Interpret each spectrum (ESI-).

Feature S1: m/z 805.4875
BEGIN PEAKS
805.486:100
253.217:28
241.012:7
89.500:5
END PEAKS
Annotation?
Best ion formula, uncertain: C41H74O13P-. Likely class: Glycerophospholipids.
Annotated peaks: 241.012 C6H10O8P-; 253.217 C16H29O2-; 805.486 C41H74O13P- precursor

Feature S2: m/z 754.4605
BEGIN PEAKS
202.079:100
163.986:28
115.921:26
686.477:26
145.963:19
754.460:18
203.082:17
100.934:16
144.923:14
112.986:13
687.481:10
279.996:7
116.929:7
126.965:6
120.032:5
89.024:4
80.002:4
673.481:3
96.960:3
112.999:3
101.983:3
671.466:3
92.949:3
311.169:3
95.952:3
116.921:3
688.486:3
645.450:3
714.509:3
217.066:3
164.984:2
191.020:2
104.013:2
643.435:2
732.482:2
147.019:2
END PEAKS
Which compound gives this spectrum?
Best ion formula, uncertain: C37H70O13P-. What was isolated is the M+1 isotope of that ion.

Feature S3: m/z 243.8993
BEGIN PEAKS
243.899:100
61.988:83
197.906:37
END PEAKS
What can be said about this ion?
Reads as inorganic or metal-containing ion. This scan alone may not settle the call.

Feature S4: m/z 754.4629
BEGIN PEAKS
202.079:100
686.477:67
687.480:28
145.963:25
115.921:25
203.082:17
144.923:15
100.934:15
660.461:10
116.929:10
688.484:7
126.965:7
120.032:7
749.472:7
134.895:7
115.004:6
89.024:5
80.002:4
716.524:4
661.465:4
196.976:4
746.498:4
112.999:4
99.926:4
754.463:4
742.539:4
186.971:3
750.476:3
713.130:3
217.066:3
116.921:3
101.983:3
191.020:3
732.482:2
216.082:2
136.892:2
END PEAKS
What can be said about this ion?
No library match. Formula: undetermined. Fragments with one fitting formula: 115.004 C4H3O4-, 89.024 C3H5O3-.

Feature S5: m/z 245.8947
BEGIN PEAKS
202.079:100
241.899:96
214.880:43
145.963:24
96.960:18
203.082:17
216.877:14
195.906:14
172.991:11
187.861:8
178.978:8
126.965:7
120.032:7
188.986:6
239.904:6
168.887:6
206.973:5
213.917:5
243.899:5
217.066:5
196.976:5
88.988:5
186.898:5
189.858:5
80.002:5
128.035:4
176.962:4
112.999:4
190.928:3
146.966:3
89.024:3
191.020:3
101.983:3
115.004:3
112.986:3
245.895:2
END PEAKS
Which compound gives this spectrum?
Reads as inorganic or metal-containing ion.

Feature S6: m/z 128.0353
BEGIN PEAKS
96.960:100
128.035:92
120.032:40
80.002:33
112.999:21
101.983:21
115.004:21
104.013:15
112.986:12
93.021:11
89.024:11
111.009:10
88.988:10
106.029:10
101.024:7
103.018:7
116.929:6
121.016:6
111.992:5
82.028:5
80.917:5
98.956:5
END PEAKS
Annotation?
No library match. Formula: undetermined. Fragments with one fitting formula: 111.009 C5H3O3-, 101.024 C4H5O3-.

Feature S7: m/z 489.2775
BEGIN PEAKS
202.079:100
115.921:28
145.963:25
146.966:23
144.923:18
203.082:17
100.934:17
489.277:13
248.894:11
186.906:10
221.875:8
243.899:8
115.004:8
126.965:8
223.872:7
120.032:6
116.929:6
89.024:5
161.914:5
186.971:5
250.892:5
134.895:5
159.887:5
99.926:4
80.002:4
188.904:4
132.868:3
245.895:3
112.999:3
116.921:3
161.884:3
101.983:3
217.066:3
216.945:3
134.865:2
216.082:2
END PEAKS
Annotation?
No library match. Formula: undetermined. Fragments with one fitting formula: 115.004 C4H3O4-, 89.024 C3H5O3-.
